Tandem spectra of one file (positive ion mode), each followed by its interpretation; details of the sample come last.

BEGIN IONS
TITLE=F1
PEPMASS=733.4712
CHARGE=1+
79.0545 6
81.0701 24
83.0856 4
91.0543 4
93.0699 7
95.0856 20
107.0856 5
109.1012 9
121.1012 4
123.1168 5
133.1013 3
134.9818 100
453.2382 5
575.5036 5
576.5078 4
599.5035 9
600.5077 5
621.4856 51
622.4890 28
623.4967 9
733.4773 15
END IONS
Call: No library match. No formula scored well. Small ions: 109.1012 C8H13+, 107.0856 C8H11+, 95.0856 C7H11+, 93.0699 C7H9+, 81.0701 C6H9+, 79.0545 C6H7+. It comes off at 6.2 min.

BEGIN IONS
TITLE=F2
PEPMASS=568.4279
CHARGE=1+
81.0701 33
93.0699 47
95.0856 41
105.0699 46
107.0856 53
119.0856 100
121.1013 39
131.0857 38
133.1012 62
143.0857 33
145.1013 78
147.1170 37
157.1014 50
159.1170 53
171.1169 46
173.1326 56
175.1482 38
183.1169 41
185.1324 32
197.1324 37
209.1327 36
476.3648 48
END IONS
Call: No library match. Ranked ion formulas (unconfirmed): C36H59NO2P+, score 0.08. Small ions: 173.1326 C13H17+, 171.1169 C13H15+, 159.1170 C12H15+, 157.1014 C12H13+, 147.1170 C11H15+, 145.1013 C11H13+, 143.0857 C11H11+, 133.1012 C10H13+, 131.0857 C10H11+, 121.1013 C9H13+, 119.0856 C9H11+, 107.0856 C8H11+, 105.0699 C8H9+, 95.0856 C7H11+, 93.0699 C7H9+, 81.0701 C6H9+. It comes off at 6.2 min.

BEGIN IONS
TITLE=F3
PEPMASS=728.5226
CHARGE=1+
79.0545 17 C6H7+
81.0701 76 C6H9+
83.0857 14 C6H11+
91.0543 10 C7H7+
93.0700 25 C7H9+
95.0856 66 C7H11+
97.1012 10 C7H13+
105.0700 9 C8H9+
107.0856 15 C8H11+
109.1012 31 C8H13+
119.0856 9 C9H11+
121.1012 17 C9H13+
123.1168 19 C9H15+
133.1012 13 C10H13+
135.1169 11 C10H15+
147.1169 8 C11H15+
161.1325 9 C12H17+
169.0261 18 C4H10O5P+
263.2367 12 C18H31O+
599.5037 100 C39H67O4+ (CH8NO4P lost)
600.5071 52
601.5151 17
END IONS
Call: Best ion formula, uncertain: C40H75NO8P+. Confidence 0.85. It comes off at 6.2 min.

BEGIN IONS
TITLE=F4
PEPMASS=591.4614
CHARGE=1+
79.0546 3 C6H7+
81.0701 8 C6H9+
83.0857 2 C6H11+
93.0699 4 C7H9+
95.0856 8 C7H11+
105.0701 3 C8H9+
107.0857 4 C8H11+
109.1014 5 C8H13+
119.0855 3 C9H11+
121.1013 4 C9H13+
133.1012 4 C10H13+
135.1168 3 C10H15+
147.1187 3
195.0993 6 C9H16NaO3+
235.1303 5 C12H20NaO3+
275.2001 5
277.2156 4
293.2106 3
310.3098 3
335.2194 20 C18H32NaO4+
336.2228 4
591.4600 100 C34H64NaO6+ (precursor)
END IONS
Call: Best ion formula, uncertain: C34H64NaO6+. Confidence 0.58. It comes off at 6.3 min.

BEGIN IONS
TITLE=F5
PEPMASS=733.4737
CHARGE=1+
79.0545 4 C6H7+
81.0701 21 C6H9+
83.0857 5 C6H11+
91.0543 3
93.0700 7 C7H9+
95.0856 19 C7H11+
107.0856 4 C8H11+
109.1013 9 C8H13+
121.1013 4 C9H13+
123.1169 4 C9H15+
133.1013 3
134.9818 100 CH5NaO4P+
453.2383 6
575.5031 9
576.5071 7
577.5134 4
599.5036 12
600.5075 6
621.4857 63
622.4889 33
623.4976 11
733.4766 20 C40H71NaO8P+ (precursor)
END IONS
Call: [M+Na]+ of C40H71O8P; a weak lead is CCCCCC=CCC=CCCCCCCCC(=O)OCC(COP(=O)(O)OC)OC(=O)CCCCCCCC=CCC=CCCCCC or something close to it. Confidence 0.60. It comes off at 6.3 min.
Ranked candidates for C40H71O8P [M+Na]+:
- CCCCCC=CCC=CCCCCCCCC(=O)OCC(COP(=O)(O)OC)OC(=O)CCCCCCCC=CCC=CCCCCC, p=0.60
- CCC=CCC=CCC=CCCCCCCCCCC(=O)OC(COC(=O)CCCCCCCC=CCCCCCC)COP(=O)(O)OC, p=0.04
- none of these, p=0.36

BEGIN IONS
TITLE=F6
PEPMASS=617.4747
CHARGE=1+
81.0702 4 C6H9+
93.0705 1
95.0866 3 C7H11+
109.1024 2
119.0866 1 C9H11+
121.1024 1 C9H13+
123.1177 1
135.1180 1
195.0997 8 C9H16NaO3+
235.1313 6 C12H20NaO3+
308.2987 2
317.2142 2
333.2453 3
335.1828 2 C17H28NaO5+
335.2191 31 C18H32NaO4+
336.2221 7
363.2191 1
617.4762 100 C36H66NaO6+ (precursor)
END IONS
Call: Likely formula C36H66O6 ([M+Na]+, ion C36H66NaO6+). A better scan would help confirm this. Confidence 0.83. It comes off at 6.3 min.

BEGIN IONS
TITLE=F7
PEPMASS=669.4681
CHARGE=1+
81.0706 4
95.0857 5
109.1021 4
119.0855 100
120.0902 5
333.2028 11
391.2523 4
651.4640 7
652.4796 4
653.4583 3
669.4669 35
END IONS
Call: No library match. No formula scored well. Small ions: 119.0855 C9H11+, 95.0857 C7H11+. It comes off at 6.3 min.

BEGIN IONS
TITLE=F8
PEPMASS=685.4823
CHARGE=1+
79.0550 9 C6H7+
81.0701 46 C6H9+
83.0856 18 C6H11+
85.1013 18 C6H13+
93.0708 8 C7H9+
95.0855 55 C7H11+
97.1014 14 C7H13+
107.0866 9 C8H11+
109.1012 27 C8H13+
121.1025 8
123.1171 13 C9H15+
134.9818 98 CH5NaO4P+
169.0282 10
239.2405 8
313.2794 10
447.3558 9
551.5065 18 C35H67O4+ (CH4NaO4P lost)
552.5194 10
573.4857 54 C35H66NaO4+ (CH5O4P lost)
574.4894 29
575.5034 100 C35H68NaO4+ (CH3O4P lost)
624.4949 8
END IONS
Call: Likely formula C36H71O8P ([M+Na]+, ion C36H71NaO8P+). Confidence 0.81. It comes off at 6.3 min.
Ranked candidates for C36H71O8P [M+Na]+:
- CCCCCCCCCCCCCCCC(=O)OCC(COP(=O)(O)OC)OC(=O)CCCCCCCCCCCCCCC, p=0.30
- CCCCCCCCCCCCCCCCC(=O)OC(COC(=O)CCCCCCCCCCCCCC)COP(=O)(O)OC, p=0.05
- CCCCCCCCCCCCCCCCCCCC(=O)OC(COC(=O)CCCCCCCCCCC)COP(=O)(O)OC, p=0.04
- CCCCCCCCCCCCCCCCCC(=O)OC(COC(=O)CCCCCCCCCCCCC)COP(=O)(O)OC, p=0.04
- CCCCCCCCCCCCCCCCCCC(=O)OC(COC(=O)CCCCCCCCCCCC)COP(=O)(O)OC, p=0.03
- none of these, p=0.54

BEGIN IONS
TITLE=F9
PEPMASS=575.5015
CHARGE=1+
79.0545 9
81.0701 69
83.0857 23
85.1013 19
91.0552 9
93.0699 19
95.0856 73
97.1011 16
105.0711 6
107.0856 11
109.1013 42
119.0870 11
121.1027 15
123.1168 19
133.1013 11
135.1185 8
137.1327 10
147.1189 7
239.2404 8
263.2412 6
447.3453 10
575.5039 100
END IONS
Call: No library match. No formula scored well. Small ions: 137.1327 C10H17+, 133.1013 C10H13+, 123.1168 C9H15+, 109.1013 C8H13+, 107.0856 C8H11+, 105.0711 C8H9+, 97.1011 C7H13+, 95.0856 C7H11+, 93.0699 C7H9+, 91.0552 C7H7+, 85.1013 C6H13+, 83.0857 C6H11+, 81.0701 C6H9+, 79.0545 C6H7+. It comes off at 6.4 min.

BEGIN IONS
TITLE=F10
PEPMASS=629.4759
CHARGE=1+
81.0704 1 C6H9+
93.0705 1 C7H9+
95.0865 2 C7H11+
109.1020 2 C8H13+
119.0864 1 C9H11+
121.1023 1 C9H13+
135.1182 1
149.1338 1
179.1444 1 C12H19O+
209.1151 4 C10H18NaO3+
249.1497 3 C15H21O3+
293.2137 1
308.2990 1
331.2308 3
347.2236 1 C21H31O4+
349.2357 12
350.2445 3
355.0760 1
356.0756 1
562.5289 2
613.4921 1
629.4755 100 C37H66NaO6+ (precursor)
END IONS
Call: Best ion formula, uncertain: C37H66NaO6+. Confidence 0.67. It comes off at 6.4 min.

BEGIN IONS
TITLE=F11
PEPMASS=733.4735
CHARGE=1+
79.0545 4 C6H7+
81.0701 21 C6H9+
83.0856 5 C6H11+
93.0699 6 C7H9+
95.0856 17 C7H11+
107.0856 4
109.1012 8 C8H13+
121.1012 5 C9H13+
123.1168 5 C9H15+
133.1012 3
134.9818 100 CH5NaO4P+
135.1169 3
453.2378 7
575.5037 7
576.5083 7
599.5037 12
600.5073 6
621.4855 67
622.4886 35
623.4968 11
733.4760 23 C40H71NaO8P+ (precursor)
END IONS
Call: [M+Na]+ of C40H71O8P; a weak lead is CCCCCC=CCC=CCCCCCCCC(=O)OCC(COP(=O)(O)OC)OC(=O)CCCCCCCC=CCC=CCCCCC or something close to it. Confidence 0.60. It comes off at 6.4 min.
Ranked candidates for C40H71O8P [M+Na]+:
- CCCCCC=CCC=CCCCCCCCC(=O)OCC(COP(=O)(O)OC)OC(=O)CCCCCCCC=CCC=CCCCCC, p=0.60
- CCC=CCC=CCC=CCCCCCCCCCC(=O)OC(COC(=O)CCCCCCCC=CCCCCCC)COP(=O)(O)OC, p=0.04
- none of these, p=0.36

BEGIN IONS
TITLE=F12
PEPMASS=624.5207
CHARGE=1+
79.0544 11 C6H7+
81.0700 47 C6H9+
83.0865 14 C6H11+
93.0699 31 C7H9+
95.0856 23 C7H11+
107.0856 17 C8H11+
109.1012 16 C8H13+
111.0817 16
121.1027 18
133.1013 20 C10H13+
135.1168 27 C10H15+
149.1326 69 C11H17+
159.1169 36 C12H15+
173.1175 19 C9H17O3+
177.1274 27 C12H17O+
195.1380 100 C12H19O2+
196.1414 15
213.1487 17 C12H21O3+
227.1643 45 C13H23O3+
277.2158 54 C18H29O2+
278.2242 10
309.2419 18 C19H33O3+
END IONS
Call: Likely formula C37H66O6 ([M+NH4]+, ion C37H70NO6+). Confidence 0.80. It comes off at 6.4 min.

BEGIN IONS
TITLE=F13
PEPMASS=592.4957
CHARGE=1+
79.0545 24 C6H7+
81.0700 54 C6H9+
93.0699 34 C7H9+
95.0855 38 C7H11+
97.1013 22 C7H13+
99.0808 24 C6H11O+
105.0710 19 C8H9+
107.0853 23 C8H11+
109.1014 27 C8H13+
119.0871 23
121.1025 17
133.1012 20 C10H13+
135.1170 21 C10H15+
147.1171 26 C11H15+
151.1120 25 C10H15O+
161.1325 21 C12H17+
277.2159 77 C18H29O2+
278.2191 21
295.2256 100 C18H31O3+
296.2299 20
309.3249 19
310.3151 57
END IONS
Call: Likely formula C36H62O5 ([M+NH4]+, ion C36H66NO5+). Confidence 0.82. It comes off at 6.4 min.

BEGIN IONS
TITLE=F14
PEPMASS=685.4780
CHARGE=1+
81.0701 43 C6H9+
83.0858 15 C6H11+
85.1014 21 C6H13+
93.0709 12 C7H9+
95.0856 54 C7H11+
97.1016 15 C7H13+
107.0866 11 C8H11+
109.1013 30 C8H13+
121.1027 8
123.1169 15 C9H15+
134.9819 100 CH5NaO4P+
135.1186 8
169.0287 12
282.2842 8
313.2798 11
337.2791 8
551.5052 18
552.5167 11
573.4875 49 C35H66NaO4+ (CH5O4P lost)
574.4904 25
575.5034 94 C35H68NaO4+ (CH3O4P lost)
617.5239 9
END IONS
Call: Likely formula C36H71O8P ([M+Na]+, ion C36H71NaO8P+). Confidence 0.81. It comes off at 6.4 min.
Ranked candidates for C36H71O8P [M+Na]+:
- CCCCCCCCCCCCCCCC(=O)OCC(COP(=O)(O)OC)OC(=O)CCCCCCCCCCCCCCC, p=0.30
- CCCCCCCCCCCCCCCCC(=O)OC(COC(=O)CCCCCCCCCCCCCC)COP(=O)(O)OC, p=0.05
- CCCCCCCCCCCCCCCCCCCC(=O)OC(COC(=O)CCCCCCCCCCC)COP(=O)(O)OC, p=0.04
- CCCCCCCCCCCCCCCCCC(=O)OC(COC(=O)CCCCCCCCCCCCC)COP(=O)(O)OC, p=0.04
- CCCCCCCCCCCCCCCCCCC(=O)OC(COC(=O)CCCCCCCCCCCC)COP(=O)(O)OC, p=0.03
- none of these, p=0.54

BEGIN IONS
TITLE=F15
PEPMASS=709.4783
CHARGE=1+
81.0701 17 C6H9+
83.0856 6 C6H11+
85.1013 4
93.0700 5 C7H9+
95.0856 16 C7H11+
109.1013 9 C8H13+
123.1170 4 C9H15+
133.1014 3
134.9818 100 CH5NaO4P+
453.2370 5 C22H39NaO6P+
575.5037 15
576.5065 7
597.4855 66
598.4888 33
599.4993 16 C37H68NaO4+ (CH3O4P lost)
709.4785 26 C38H71NaO8P+ (precursor)
END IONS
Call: Likely formula C38H71O8P ([M+Na]+, ion C38H71NaO8P+). Confidence 0.93. It comes off at 6.4 min.
Ranked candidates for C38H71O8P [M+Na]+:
- CCCCCC=CCC=CCCCCCCCC(=O)OC(COC(=O)CCCCCCCCCCCCCCC)COP(=O)(O)OC, p=0.30
- CCCC=CCC=CCCCCCCCC(=O)OC(COC(=O)CCCCCCCCCCCCCCCCC)COP(=O)(O)OC, p=0.07
- none of these, p=0.63

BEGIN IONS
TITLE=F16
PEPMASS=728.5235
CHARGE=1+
79.0545 12 C6H7+
81.0701 57 C6H9+
83.0857 11 C6H11+
91.0543 9 C7H7+
93.0700 18 C7H9+
95.0856 50 C7H11+
97.1013 7 C7H13+
107.0856 12 C8H11+
109.1013 22 C8H13+
119.0857 8 C9H11+
121.1013 13 C9H13+
123.1169 13 C9H15+
133.1013 9 C10H13+
135.1169 10 C10H15+
137.1326 6 C10H17+
147.1170 6 C11H15+
169.0262 16 C4H10O5P+
263.2368 10 C18H31O+
575.5034 9 C37H67O4+ (C3H8NO4P lost)
599.5037 100 C39H67O4+ (CH8NO4P lost)
600.5074 52
601.5159 18 C39H69O4+ (CH6NO4P lost)
END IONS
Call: [M+NH4]+ of C40H71O8P; probably CCCCCC=CCC=CCCCCCCCC(=O)OCC(COP(=O)(O)OC)OC(=O)CCCCCCCC=CCC=CCCCCC or a near isomer. Confidence 0.72. It comes off at 6.4 min.
Ranked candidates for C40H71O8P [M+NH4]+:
- CCCCCC=CCC=CCCCCCCCC(=O)OCC(COP(=O)(O)OC)OC(=O)CCCCCCCC=CCC=CCCCCC, p=0.72
- CCC=CCC=CCC=CCCCCCCCCCC(=O)OC(COC(=O)CCCCCCCC=CCCCCCC)COP(=O)(O)OC, p=0.03
- none of these, p=0.25

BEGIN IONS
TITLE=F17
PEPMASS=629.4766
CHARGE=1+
123.0808 7 C8H11O+
149.0618 11
151.0755 29 C9H11O2+
167.0729 7
169.0498 41 C8H9O4+
169.0862 10 C9H13O3+
179.0706 7 C10H11O3+
195.0654 39 C10H11O4+
197.0809 27 C10H13O4+
209.1155 11 C10H18NaO3+
221.0449 22
223.0606 25 C11H11O5+
239.0550 19
241.0709 100 C11H13O6+
249.1460 11 C13H22NaO3+
259.0806 7
277.2155 10
297.1329 34
315.1440 8
349.2354 69
350.2390 15
629.4756 68 C37H66NaO6+ (precursor)
END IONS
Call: Best ion formula, uncertain: C37H66NaO6+. Confidence 0.59. It comes off at 6.5 min.

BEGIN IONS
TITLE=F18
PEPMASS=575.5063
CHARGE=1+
79.0545 16 C6H7+
81.0701 91 C6H9+
83.0858 35 C6H11+
85.1014 31 C6H13+
91.0552 11 C7H7+
93.0700 26 C7H9+
95.0856 97 C7H11+
96.0899 9
97.1014 24 C7H13+
107.0857 20 C8H11+
109.1014 48 C8H13+
119.0870 11
121.1012 18 C9H13+
123.1169 21 C9H15+
133.1015 12 C10H13+
135.1186 11
161.1347 8
239.2405 11
277.2209 24
295.2316 20
447.3537 9
575.5038 100 C37H67O4+ (precursor)
END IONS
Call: Likely formula C37H68O5 ([M+H-H2O]+, ion C37H67O4+). Confidence 0.91. It comes off at 6.5 min.

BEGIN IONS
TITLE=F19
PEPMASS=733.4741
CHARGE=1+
79.0546 4
81.0701 26 C6H9+
83.0858 5 C6H11+
91.0542 4 C7H7+
93.0700 7 C7H9+
95.0856 21 C7H11+
97.1013 4
107.0857 5 C8H11+
109.1013 10 C8H13+
121.1013 5 C9H13+
123.1169 5 C9H15+
133.1014 4
134.9819 100 CH5NaO4P+
453.2371 6 C22H39NaO6P+
575.5043 5
576.5073 5
599.5045 10
600.5065 5
621.4858 56
622.4891 29
623.4970 11
733.4760 19 C40H71NaO8P+ (precursor)
END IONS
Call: [M+Na]+ of C40H71O8P; a weak lead is CCCCCC=CCC=CCCCCCCCC(=O)OCC(COP(=O)(O)OC)OC(=O)CCCCCCCC=CCC=CCCCCC or something close to it. Confidence 0.60. It comes off at 6.5 min.
Ranked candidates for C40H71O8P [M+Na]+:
- CCCCCC=CCC=CCCCCCCCC(=O)OCC(COP(=O)(O)OC)OC(=O)CCCCCCCC=CCC=CCCCCC, p=0.60
- CCC=CCC=CCC=CCCCCCCCCCC(=O)OC(COC(=O)CCCCCCCC=CCCCCCC)COP(=O)(O)OC, p=0.04
- none of these, p=0.36

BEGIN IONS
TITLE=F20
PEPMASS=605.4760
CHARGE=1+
81.0708 1 C6H9+
95.0865 2 C7H11+
109.1023 1 C8H13+
235.1302 4 C12H20NaO3+
249.1464 5 C13H22NaO3+
331.2309 1
349.2354 30 C19H34NaO4+
350.2394 7
605.4758 100 C35H66NaO6+ (precursor)
END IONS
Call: Best ion formula, uncertain: C35H66NaO6+. Confidence 0.62. It comes off at 6.5 min.

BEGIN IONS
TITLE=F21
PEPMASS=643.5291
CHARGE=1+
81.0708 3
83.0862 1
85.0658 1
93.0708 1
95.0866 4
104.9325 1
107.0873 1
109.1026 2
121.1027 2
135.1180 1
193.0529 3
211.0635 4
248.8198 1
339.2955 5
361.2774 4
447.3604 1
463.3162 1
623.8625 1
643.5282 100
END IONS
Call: Best ion formula, uncertain: C41H71O5+. It comes off at 6.5 min.

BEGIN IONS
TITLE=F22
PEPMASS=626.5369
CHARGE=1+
81.0701 47 C6H9+
83.0865 20 C6H11+
93.0701 28 C7H9+
95.0856 37 C7H11+
107.0867 21 C8H11+
109.1013 25 C8H13+
111.0807 26 C7H11O+
121.1027 27
135.1171 30 C10H15+
149.0619 48
149.1327 78 C11H17+
159.1194 30
165.1299 20
177.1304 25
195.1382 88 C12H19O2+
221.0446 87
227.1644 28 C13H23O3+
239.0551 89
277.2159 100 C18H29O2+
278.2236 18 C18H30O2+•
295.1221 27
309.2477 31
END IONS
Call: Likely formula C37H68O6 ([M+NH4]+, ion C37H72NO6+). Confidence 0.72. It comes off at 6.5 min.

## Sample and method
Sample origin: Zea mays with Bacillus subtilis
Acquired on: Q-Exactive
Preparation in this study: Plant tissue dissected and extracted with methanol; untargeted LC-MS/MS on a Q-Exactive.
Material: corn plant tissue
Extract: methanol
Treatment: Bacillus subtilis inoculation
Title: Corn-Bacillus Interaction V
MassIVE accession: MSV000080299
